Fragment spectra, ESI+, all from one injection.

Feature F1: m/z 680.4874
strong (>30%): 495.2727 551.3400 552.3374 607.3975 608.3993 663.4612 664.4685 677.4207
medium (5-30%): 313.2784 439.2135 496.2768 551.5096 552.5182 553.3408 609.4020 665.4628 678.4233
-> Mass differences fit NH3 to 663.4612. Formula candidates: C42H66NO6+ (score 0.31, explains 76%). Retention time: 11.8 min.

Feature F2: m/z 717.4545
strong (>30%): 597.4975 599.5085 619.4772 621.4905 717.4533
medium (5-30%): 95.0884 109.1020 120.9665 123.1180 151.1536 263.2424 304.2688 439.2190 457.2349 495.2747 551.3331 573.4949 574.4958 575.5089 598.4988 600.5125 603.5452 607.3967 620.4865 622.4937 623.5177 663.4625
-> Mass differences fit H3PO4 to 619.4772. By mass alone: 123.1180 C9H15+, 109.1020 C8H13+. Retention time: 11.9 min.

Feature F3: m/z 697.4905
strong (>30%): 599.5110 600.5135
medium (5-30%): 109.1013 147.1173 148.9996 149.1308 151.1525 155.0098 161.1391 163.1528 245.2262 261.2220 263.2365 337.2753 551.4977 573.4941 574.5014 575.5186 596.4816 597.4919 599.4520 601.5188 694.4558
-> By mass alone: 147.1173 C11H15+, 109.1013 C8H13+. Retention time: 12.3 min.

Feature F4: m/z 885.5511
strong (>30%): 547.2366 [C33H31N4O4+] 607.2574 [C35H35N4O6+] 885.5522 [precursor]
medium (5-30%): 548.2384 606.2524 [C35H34N4O6+•] 608.2570 609.2625
weak (<5%): 579.2594 [C34H35N4O5+] 857.5519
-> Ion C55H73N4O6+, likely [M+H]+ of C55H72N4O6; structure open. Class: Tetrapyrroles and derivatives. Confidence 0.90. Retention time: 13.0 min.
Possible structures for C55H72N4O6 [M+H]+ (probability): C=CC1=C(C)C2=NC1=CC1=NC(=C(CC)C1=CO)C=c1[nH]c3c(c1C)C(=O)C(C(=O)OC)C=3C1=NC(=C2)C(C)C1CCC(=O)OCC=C(C)CCCC(C)CCCC(C)CCCC(C)C: 30%; C=CC1=C(C)C2=NC1=CC1=NC(=CC3=NC4=C(C5=NC(=C2)C(C)C5CCC(=O)OCC=C(C)CCCC(C)CCCC(C)CCCC(C)C)C(O)(C(=O)OC)C(=O)C4=C3C)C(CC)=C1C: 7%; C=CC1=C2C=C3N=C(C=c4[nH]c5c(c4C)C(=O)C(C(=O)OC)C=5C4=NC(=CC(=N2)C1=CO)C(C)C4CCC(=O)OCC=C(C)CCCC(C)CCCC(C)CCCC(C)C)C(CC)=C3C: 4%; not listed: 59%

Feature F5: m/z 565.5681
strong (>30%): 282.2799 [C18H36NO+] 310.3110 [C20H40NO+]
medium (5-30%): 281.2950 [C18H37N2+] 283.2824 299.3057 [C18H39N2O+] 300.3099 309.3276 [C20H41N2+] 311.3142 327.3376 [C20H43N2O+] 565.5661 [precursor]
weak (<5%): 328.3404
-> [M+H]+ of C36H72N2O2; probably N-[2-(hexadecanoylamino)ethyl]octadecanamide, CCCCCCCCCCCCCCCCCC(=O)NCCNC(=O)CCCCCCCCCCCCCCC or a near isomer. Confidence 0.73. Retention time: 13.0 min.
Possible structures for C36H72N2O2 [M+H]+ (probability): N-[2-(hexadecanoylamino)ethyl]octadecanamide, CCCCCCCCCCCCCCCCCC(=O)NCCNC(=O)CCCCCCCCCCCCCCC: 73%; not listed: 27%

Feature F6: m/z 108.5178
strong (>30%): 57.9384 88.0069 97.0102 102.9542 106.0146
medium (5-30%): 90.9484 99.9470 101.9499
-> Reads as inorganic or metal-containing ion. This scan alone may not settle the call. Confidence 0.76. Retention time: 13.2 min.

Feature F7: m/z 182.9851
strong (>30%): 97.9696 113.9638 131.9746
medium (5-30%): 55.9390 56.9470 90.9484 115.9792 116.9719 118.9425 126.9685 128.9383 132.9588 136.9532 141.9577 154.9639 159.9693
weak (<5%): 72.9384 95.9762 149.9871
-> Reads as inorganic or metal-containing ion. Confidence 0.80. Retention time: 13.5 min.

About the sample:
Source given for the study: food metagenome
MS platform: maXis
Preparation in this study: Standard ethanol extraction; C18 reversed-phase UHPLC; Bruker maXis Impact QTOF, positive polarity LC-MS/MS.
Extract: ethanol
Method: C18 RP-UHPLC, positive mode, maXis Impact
Study: GFOP - Food - Plate11 grain nut
MassIVE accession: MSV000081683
